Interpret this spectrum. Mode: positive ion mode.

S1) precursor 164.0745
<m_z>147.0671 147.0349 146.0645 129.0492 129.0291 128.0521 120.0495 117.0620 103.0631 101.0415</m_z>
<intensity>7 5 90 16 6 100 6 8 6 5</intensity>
Tentative composition C6H14NO2S+. Another ion of the same compound would help confirm this. RT 71 s.

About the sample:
Source given for the study: animalia
Mass spectrometer: maXis
Preparation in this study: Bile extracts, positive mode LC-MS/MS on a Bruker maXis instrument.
Method: positive mode LC-MS/MS, maXis
Material: bile
Study: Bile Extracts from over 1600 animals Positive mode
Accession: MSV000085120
